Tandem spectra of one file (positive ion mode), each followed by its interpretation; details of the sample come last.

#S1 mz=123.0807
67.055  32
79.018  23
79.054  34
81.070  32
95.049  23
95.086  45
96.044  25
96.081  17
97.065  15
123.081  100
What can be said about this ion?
Likely formula C8H10O ([M+H]+, ion C8H11O+). Confidence 0.83. RT 110 s.
Annotated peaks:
  67.055: C5H7+
  79.018: C5H3O+
  79.054: C6H7+
  81.070: C6H9+
  95.049: C6H7O+
  95.086: C7H11+
  97.065: C6H9O+
  123.081: C8H11O+ precursor

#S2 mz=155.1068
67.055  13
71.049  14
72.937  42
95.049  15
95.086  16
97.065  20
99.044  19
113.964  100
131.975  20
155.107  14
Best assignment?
Likely formula C9H14O2 ([M+H]+, ion C9H15O2+). Some main peaks are unassigned, so the spectrum may be mixed. RT 111 s.

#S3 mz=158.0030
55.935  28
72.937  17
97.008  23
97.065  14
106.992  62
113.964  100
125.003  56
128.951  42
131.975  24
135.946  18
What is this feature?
Likely iron adduct ion: FeC5H10O2+. Confidence 0.97. RT 113 s.

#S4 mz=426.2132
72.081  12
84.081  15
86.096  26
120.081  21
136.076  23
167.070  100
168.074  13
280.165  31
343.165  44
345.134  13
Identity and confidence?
Tentative composition C22H28N5O4+. Confidence 0.61. RT 113 s.
Annotated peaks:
  72.081: C4H10N+
  84.081: C5H10N+
  86.096: C5H12N+
  120.081: C8H10N+
  136.076: C8H10NO+
  167.070: C9H11O3+
  343.165: C19H23N2O4+

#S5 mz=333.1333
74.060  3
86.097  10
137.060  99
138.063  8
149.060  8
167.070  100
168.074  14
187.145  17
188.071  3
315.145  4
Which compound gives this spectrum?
The ion at 167.070 would be the monomer if this is a proton-bound dimer. Low-mass fragments fit 137.060 C8H9O2+, 86.097 C5H12N+. No formula scored well. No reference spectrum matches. RT 114 s.

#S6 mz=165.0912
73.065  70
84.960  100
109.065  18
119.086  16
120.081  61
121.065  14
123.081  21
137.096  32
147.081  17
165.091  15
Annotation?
Mass differences fit H2O to 147.081, CO to 137.096, C2H2O to 123.081, CH2O2 to 119.086. Low-mass fragments fit 137.096 C9H13O+, 123.081 C8H11O+, 121.065 C8H9O+, 120.081 C8H10N+, 119.086 C9H11+, 109.065 C7H9O+, 73.065 C4H9O+. No formula scored well. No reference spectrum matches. RT 115 s.

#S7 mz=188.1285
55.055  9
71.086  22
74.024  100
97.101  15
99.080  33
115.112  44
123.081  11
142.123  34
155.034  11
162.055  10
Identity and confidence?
[M+H]+ of C9H17NO3; best candidate, uncertain: 2-amino-4-oxononanoic acid, CCCCCC(=O)CC(N)C(=O)O. Class: Carboxylic acids and derivatives. Confidence 0.69. RT 117 s.
Possible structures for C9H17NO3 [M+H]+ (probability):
  2-amino-4-oxononanoic acid, CCCCCC(=O)CC(N)C(=O)O (0.69)
  not listed (0.31)
Annotated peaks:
  55.055: C4H7+
  71.086: C5H11+
  74.024: C2H4NO2+
  97.101: C7H13+
  99.080: C6H11O+
  115.112: C7H15O+
  123.081: C8H11O+
  142.123: C8H16NO+

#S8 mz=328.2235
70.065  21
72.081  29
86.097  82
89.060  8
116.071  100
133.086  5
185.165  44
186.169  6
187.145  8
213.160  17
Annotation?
[M+H]+ of C16H29N3O4; a weak lead is Leu-Val-Pro, CC(C)CC(N)C(=O)NC(C(=O)N1CCCC1C(=O)O)C(C)C or something close to it. Class: Carboxylic acids and derivatives. Confidence 0.52. RT 117 s.
Possible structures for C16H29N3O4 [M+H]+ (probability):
  Ile-Val-Pro, CCC(C)C(N)C(=O)NC(C(=O)N1CCCC1C(=O)O)C(C)C (0.10)
  Val-Ile-Pro, CCC(C)C(NC(=O)C(N)C(C)C)C(=O)N1CCCC1C(=O)O (0.08)
  Leu-Val-Pro, CC(C)CC(N)C(=O)NC(C(=O)N1CCCC1C(=O)O)C(C)C (0.06)
  Val-Leu-Pro, CC(C)CC(NC(=O)C(N)C(C)C)C(=O)N1CCCC1C(=O)O (0.04)
  not listed (0.72)
Annotated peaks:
  70.065: C4H8N+
  72.081: C4H10N+
  86.097: C5H12N+
  116.071: C5H10NO2+
  185.165: C10H21N2O+
  187.145: C9H19N2O2+
  213.160: C11H21N2O2+

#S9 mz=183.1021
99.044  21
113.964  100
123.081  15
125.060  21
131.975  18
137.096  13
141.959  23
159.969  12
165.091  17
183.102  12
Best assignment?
Likely formula C10H14O3 ([M+H]+, ion C10H15O3+). Some main peaks are unassigned, so the spectrum may be mixed. RT 117 s.

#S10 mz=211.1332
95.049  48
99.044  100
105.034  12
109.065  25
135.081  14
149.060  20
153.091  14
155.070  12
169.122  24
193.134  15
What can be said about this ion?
Likely formula C12H18O3 ([M+H]+, ion C12H19O3+). Confidence 0.89. RT 124 s.
Annotated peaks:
  95.049: C6H7O+
  99.044: C5H7O2+
  105.034: C7H5O+
  109.065: C7H9O+
  135.081: C9H11O+
  149.060: C9H9O2+
  153.091: C9H13O2+
  155.070: C8H11O3+
  169.122: C10H17O2+

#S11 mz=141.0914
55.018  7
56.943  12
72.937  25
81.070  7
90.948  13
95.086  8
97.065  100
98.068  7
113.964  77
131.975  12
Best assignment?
Composition C8H13O2+; not identified further. Some main peaks are unassigned, so the spectrum may be mixed. RT 131 s.

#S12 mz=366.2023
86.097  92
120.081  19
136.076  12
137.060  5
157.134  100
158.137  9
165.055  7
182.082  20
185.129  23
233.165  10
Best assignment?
[M+H]+ of C18H27N3O5; a weak lead is Ala-Ile-Tyr, CCC(C)C(NC(=O)C(C)N)C(=O)NC(Cc1ccc(O)cc1)C(=O)O or something close to it. Class: Polypeptides. Confidence 0.52. RT 132 s.
Possible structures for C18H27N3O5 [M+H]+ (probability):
  Ile-Ala-Tyr, CCC(C)C(N)C(=O)NC(C)C(=O)NC(Cc1ccc(O)cc1)C(=O)O (0.17)
  Ala-Ile-Tyr, CCC(C)C(NC(=O)C(C)N)C(=O)NC(Cc1ccc(O)cc1)C(=O)O (0.10)
  Leu-Ala-Tyr, CC(C)CC(N)C(=O)NC(C)C(=O)NC(Cc1ccc(O)cc1)C(=O)O (0.06)
  not listed (0.67)
Annotated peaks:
  86.097: C5H12N+
  120.081: C8H10N+
  136.076: C8H10NO+
  137.060: C8H9O2+
  157.134: C8H17N2O+
  165.055: C9H9O3+
  182.082: C9H12NO3+
  185.129: C9H17N2O2+
  233.165: C14H21N2O+

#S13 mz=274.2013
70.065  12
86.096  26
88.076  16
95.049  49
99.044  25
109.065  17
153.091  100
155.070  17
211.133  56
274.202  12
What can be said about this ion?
Tentative composition C14H28NO4+. Confidence 0.69. RT 135 s.
Annotated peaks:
  95.049: C6H7O+
  99.044: C5H7O2+
  109.065: C7H9O+
  211.133: C12H19O3+
  274.202: C14H28NO4+ precursor

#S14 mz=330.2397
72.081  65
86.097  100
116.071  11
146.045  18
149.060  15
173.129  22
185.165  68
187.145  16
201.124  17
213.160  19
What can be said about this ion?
Likely formula C16H31N3O4 ([M+H]+, ion C16H32N3O4+). Confidence 0.94. RT 137 s.
Possible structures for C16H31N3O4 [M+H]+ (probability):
  Leu-Val-Val, CC(C)CC(N)C(=O)NC(C(=O)NC(C(=O)O)C(C)C)C(C)C (0.11)
  Ile-Val-Val, CCC(C)C(N)C(=O)NC(C(=O)NC(C(=O)O)C(C)C)C(C)C (0.05)
  Val-Ile-Val, CCC(C)C(NC(=O)C(N)C(C)C)C(=O)NC(C(=O)O)C(C)C (0.05)
  Val-Leu-Val, CC(C)CC(NC(=O)C(N)C(C)C)C(=O)NC(C(=O)O)C(C)C (0.03)
  not listed (0.76)
Annotated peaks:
  72.081: C4H10N+
  86.097: C5H12N+
  116.071: C5H10NO2+
  146.045: C5H8NO4+
  149.060: C9H9O2+
  173.129: C8H17N2O2+
  185.165: C10H21N2O+
  187.145: C9H19N2O2+
  201.124: C9H17N2O3+
  213.160: C11H21N2O2+

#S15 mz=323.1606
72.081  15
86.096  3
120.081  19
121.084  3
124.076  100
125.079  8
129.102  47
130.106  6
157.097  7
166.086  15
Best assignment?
Tentative composition C16H23N2O5+. This ion alone may not settle the call. Confidence 0.70. RT 147 s.
Annotated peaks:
  72.081: C4H10N+
  120.081: C8H10N+
  124.076: C7H10NO+
  129.102: C6H13N2O+
  157.097: C7H13N2O2+
  166.086: C9H12NO2+

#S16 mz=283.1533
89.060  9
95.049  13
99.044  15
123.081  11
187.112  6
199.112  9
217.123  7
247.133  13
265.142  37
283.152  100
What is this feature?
Mass differences fit H2O to 265.142, 2 H2O to 247.133. Low-mass fragments fit 123.081 C8H11O+, 99.044 C5H7O2+, 95.049 C6H7O+, 89.060 C4H9O2+. No formula scored well. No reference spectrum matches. RT 148 s.

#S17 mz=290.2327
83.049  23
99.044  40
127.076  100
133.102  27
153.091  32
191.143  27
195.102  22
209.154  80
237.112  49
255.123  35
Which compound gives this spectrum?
Tentative composition C15H32NO4+. Confidence 0.74. RT 152 s.
Annotated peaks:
  83.049: C5H7O+
  99.044: C5H7O2+
  127.076: C7H11O2+
  133.102: C10H13+
  153.091: C9H13O2+
  191.143: C13H19O+
  209.154: C13H21O2+

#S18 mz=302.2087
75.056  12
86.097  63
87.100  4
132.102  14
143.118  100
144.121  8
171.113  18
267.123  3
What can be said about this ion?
[M+H]+ of C14H27N3O4; a weak lead is Gly-Leu-Ile, CCC(C)C(NC(=O)C(CC(C)C)NC(=O)CN)C(=O)O or something close to it. Confidence 0.50. RT 153 s.
Possible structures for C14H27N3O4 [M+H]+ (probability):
  Gly-Ile-Ile, CCC(C)C(NC(=O)C(NC(=O)CN)C(C)CC)C(=O)O (0.17)
  Gly-Leu-Ile, CCC(C)C(NC(=O)C(CC(C)C)NC(=O)CN)C(=O)O (0.05)
  Gly-Ile-Leu, CCC(C)C(NC(=O)CN)C(=O)NC(CC(C)C)C(=O)O (0.04)
  not listed (0.74)
Annotated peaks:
  75.056: C2H7N2O+
  86.097: C5H12N+
  132.102: C6H14NO2+
  143.118: C7H15N2O+
  171.113: C8H15N2O2+

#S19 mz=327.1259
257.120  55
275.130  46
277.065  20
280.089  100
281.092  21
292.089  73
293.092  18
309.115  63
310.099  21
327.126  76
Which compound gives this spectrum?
[M+H]+ of C19H19ClN2O; a weak lead is OC1Cc2cccnc2C(=C2CCNCC2)c2ccc(Cl)cc21 or something close to it. Class: Benzazepines. Confidence 0.51. RT 156 s.
Possible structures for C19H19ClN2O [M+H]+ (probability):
  OC1Cc2cccnc2C(=C2CCNCC2)c2ccc(Cl)cc21 (0.11)
  OC1Cc2cc(Cl)ccc2C(=C2CCNCC2)c2ncccc21 (0.09)
  [O-][n+]1cccc2c1C(=C1CCNCC1)c1ccc(Cl)cc1CC2 (0.04)
  OC1(C2CCNCC2)c2ccc(Cl)cc2C=Cc2cccnc21 (0.03)
  not listed (0.73)
Annotated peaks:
  257.120: C19H15N+•
  277.065: C18H12ClN+•
  280.089: C18H15ClN+
  292.089: C19H15ClN+
  309.115: C19H18ClN2+
  310.099: C19H17ClNO+
  327.126: C19H20ClN2O+ precursor

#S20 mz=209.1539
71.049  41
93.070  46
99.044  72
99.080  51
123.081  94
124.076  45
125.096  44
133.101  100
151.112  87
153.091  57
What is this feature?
Likely formula C13H20O2 ([M+H]+, ion C13H21O2+). Confidence 0.78. RT 159 s.
Possible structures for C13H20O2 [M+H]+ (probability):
  CC(=O)C=CC12OC1(C)CCCC2(C)C (0.11)
  3,5,5-trimethyl-4-(3-oxobutyl)cyclohex-2-en-1-one, CC(=O)CCC1C(C)=CC(=O)CC1(C)C (0.09)
  not listed (0.80)
Annotated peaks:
  71.049: C4H7O+
  93.070: C7H9+
  99.044: C5H7O2+
  99.080: C6H11O+
  123.081: C8H11O+
  125.096: C8H13O+
  133.101: C10H13+
  151.112: C10H15O+
  153.091: C9H13O2+

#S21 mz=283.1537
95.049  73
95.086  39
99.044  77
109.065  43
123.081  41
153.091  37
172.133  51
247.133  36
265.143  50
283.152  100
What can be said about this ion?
Mass differences fit H2O to 265.143, 2 H2O to 247.133. Low-mass fragments fit 172.133 C9H18NO2+, 123.081 C8H11O+, 109.065 C7H9O+, 99.044 C5H7O2+, 95.086 C7H11+, 95.049 C6H7O+. No formula scored well. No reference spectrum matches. RT 160 s.

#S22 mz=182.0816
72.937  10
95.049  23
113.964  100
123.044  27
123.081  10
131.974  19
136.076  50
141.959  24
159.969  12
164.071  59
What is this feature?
Likely formula C9H11NO3 ([M+H]+, ion C9H12NO3+). Confidence 0.87. RT 160 s.
Annotated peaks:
  95.049: C6H7O+
  123.044: C7H7O2+
  123.081: C8H11O+
  136.076: C8H10NO+
  164.071: C9H10NO2+

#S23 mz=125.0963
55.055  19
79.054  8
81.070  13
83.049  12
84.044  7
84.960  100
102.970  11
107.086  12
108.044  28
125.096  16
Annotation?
Tentative composition C8H13O+. May be an in-source fragment. Some main peaks are unassigned, so the spectrum may be mixed. RT 163 s.

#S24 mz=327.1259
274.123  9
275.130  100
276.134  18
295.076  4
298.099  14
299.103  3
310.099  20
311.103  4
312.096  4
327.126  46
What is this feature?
Likely formula C19H19ClN2O ([M+H]+, ion C19H20ClN2O+). RT 167 s.

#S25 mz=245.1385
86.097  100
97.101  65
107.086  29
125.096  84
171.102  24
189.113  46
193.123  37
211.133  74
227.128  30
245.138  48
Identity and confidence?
Mass differences fit H2O to 227.128. Low-mass fragments fit 171.102 C9H15O3+, 125.096 C8H13O+, 107.086 C8H11+, 97.101 C7H13+, 86.097 C5H12N+. No formula scored well. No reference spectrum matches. RT 170 s.

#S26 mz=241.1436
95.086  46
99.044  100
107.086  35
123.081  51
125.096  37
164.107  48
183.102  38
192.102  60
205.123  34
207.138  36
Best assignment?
Likely formula C13H20O4 ([M+H]+, ion C13H21O4+). Confidence 0.78. RT 175 s.
Annotated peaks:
  95.086: C7H11+
  99.044: C5H7O2+
  107.086: C8H11+
  123.081: C8H11O+
  125.096: C8H13O+
  183.102: C10H15O3+
  205.123: C13H17O2+

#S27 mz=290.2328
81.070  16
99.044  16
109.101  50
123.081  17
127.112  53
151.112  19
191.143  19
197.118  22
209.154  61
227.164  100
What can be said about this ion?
Likely formula C15H28O4 ([M+NH4]+, ion C15H32NO4+). Confidence 0.83. RT 177 s.
Annotated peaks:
  81.070: C6H9+
  99.044: C5H7O2+
  109.101: C8H13+
  123.081: C8H11O+
  127.112: C8H15O+
  151.112: C10H15O+
  191.143: C13H19O+
  209.154: C13H21O2+
  227.164: C13H23O3+

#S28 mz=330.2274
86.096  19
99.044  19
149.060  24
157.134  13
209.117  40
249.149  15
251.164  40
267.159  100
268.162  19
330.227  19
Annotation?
Tentative composition C17H32NO5+. Confidence 0.61. RT 178 s.
Annotated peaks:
  99.044: C5H7O2+
  149.060: C9H9O2+
  249.149: C15H21O3+
  251.164: C15H23O3+
  267.159: C15H23O4+
  330.227: C17H32NO5+ precursor

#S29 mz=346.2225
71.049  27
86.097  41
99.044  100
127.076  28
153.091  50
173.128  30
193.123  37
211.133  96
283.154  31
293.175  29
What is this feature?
Tentative composition C17H32NO6+. Confidence 0.88. RT 178 s.
Annotated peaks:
  71.049: C4H7O+
  99.044: C5H7O2+
  127.076: C7H11O2+
  153.091: C9H13O2+
  211.133: C12H19O3+
  283.154: C15H23O5+
  293.175: C17H25O4+

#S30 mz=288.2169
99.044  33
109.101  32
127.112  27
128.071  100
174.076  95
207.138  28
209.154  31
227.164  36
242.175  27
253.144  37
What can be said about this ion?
Tentative composition C15H30NO4+. This scan alone may not settle the call. Confidence 0.81. RT 179 s.
Annotated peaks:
  99.044: C5H7O2+
  109.101: C8H13+
  127.112: C8H15O+
  128.071: C6H10NO2+
  174.076: C7H12NO4+
  207.138: C13H19O2+
  209.154: C13H21O2+
  227.164: C13H23O3+
  242.175: C13H24NO3+

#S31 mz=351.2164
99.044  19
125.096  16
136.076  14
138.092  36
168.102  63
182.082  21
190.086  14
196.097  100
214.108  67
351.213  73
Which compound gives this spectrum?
Low-mass fragments fit 138.092 C8H12NO+, 136.076 C8H10NO+, 125.096 C8H13O+, 99.044 C5H7O2+. No formula scored well. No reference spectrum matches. RT 182 s.

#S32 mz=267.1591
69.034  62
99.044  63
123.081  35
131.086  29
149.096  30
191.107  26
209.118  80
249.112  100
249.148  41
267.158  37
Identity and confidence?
Composition C15H23O4+; not identified further. This scan alone may not settle the call. Confidence 0.98. RT 187 s.
Annotated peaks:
  69.034: C4H5O+
  99.044: C5H7O2+
  123.081: C8H11O+
  131.086: C10H11+
  149.096: C10H13O+
  191.107: C12H15O2+
  209.118: C12H17O3+
  249.148: C15H21O3+
  267.158: C15H23O4+ precursor

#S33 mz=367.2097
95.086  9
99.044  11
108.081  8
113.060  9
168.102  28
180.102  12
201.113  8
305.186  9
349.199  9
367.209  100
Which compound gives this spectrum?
Mass differences fit H2O to 349.199. Low-mass fragments fit 168.102 C9H14NO2+, 113.060 C6H9O2+, 108.081 C7H10N+, 99.044 C5H7O2+, 95.086 C7H11+. No formula scored well. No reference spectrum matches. RT 187 s.

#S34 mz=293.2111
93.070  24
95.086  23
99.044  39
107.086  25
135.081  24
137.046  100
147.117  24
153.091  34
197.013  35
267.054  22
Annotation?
Likely formula C18H28O3 ([M+H]+, ion C18H29O3+). Confidence 0.89. RT 190 s.
Annotated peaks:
  93.070: C7H9+
  95.086: C7H11+
  99.044: C5H7O2+
  107.086: C8H11+
  135.081: C9H11O+
  147.117: C11H15+
  153.091: C9H13O2+

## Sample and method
Species: Homo sapiens
Mass spectrometer: Q Exactive
Study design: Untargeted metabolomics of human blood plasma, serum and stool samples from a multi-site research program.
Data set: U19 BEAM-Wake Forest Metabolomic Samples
Tags: Serum, Plasma, Fecal
MassIVE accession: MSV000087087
